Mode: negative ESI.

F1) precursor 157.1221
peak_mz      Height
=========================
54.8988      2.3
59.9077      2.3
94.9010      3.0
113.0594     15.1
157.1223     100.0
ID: Tentative composition C9H17O2-. This scan alone may not settle the call. RT 24.4 min. Energy setting: 35.

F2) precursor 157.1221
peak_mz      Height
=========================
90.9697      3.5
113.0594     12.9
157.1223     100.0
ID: Composition C9H17O2-; not identified further. This scan alone may not settle the call. RT 24.8 min. Energy setting: 35.

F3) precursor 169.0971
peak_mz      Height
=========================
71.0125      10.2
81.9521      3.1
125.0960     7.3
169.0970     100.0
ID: Tentative composition C8H13N2O2-. The call may need more than this one scan. RT 24.9 min. Energy setting: 35.

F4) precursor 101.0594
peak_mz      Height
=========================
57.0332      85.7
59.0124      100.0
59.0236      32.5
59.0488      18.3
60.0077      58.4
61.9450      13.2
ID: Mass differences fit C2H2O to 59.0488, C3H6 to 59.0124. RT 25.9 min. Energy setting: 35.

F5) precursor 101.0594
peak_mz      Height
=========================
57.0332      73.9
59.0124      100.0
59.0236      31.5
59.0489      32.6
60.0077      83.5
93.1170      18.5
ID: Mass differences fit C2H2O to 59.0489, C3H6 to 59.0124. RT 26.3 min. Energy setting: 35.

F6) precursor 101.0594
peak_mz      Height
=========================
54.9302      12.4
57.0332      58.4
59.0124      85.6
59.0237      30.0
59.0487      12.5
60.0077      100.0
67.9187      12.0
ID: Mass differences fit C2H2O to 59.0487, C3H6 to 59.0124. RT 27.4 min. Energy setting: 35.

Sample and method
Organism: Mus musculus
Instrument: Thermo Q Exactive Orbitrap
Sample metadata: treatment: 13C-glucose infusion of dam for 3 hours; time: embryonic day 10; material: fetal brain; genotype: wild type dam; health: normal pregnancy (euglycemic); chromatography: HILIC; SeQuant ZIC-HILIC (150 x 2.1mm,5um)
Title: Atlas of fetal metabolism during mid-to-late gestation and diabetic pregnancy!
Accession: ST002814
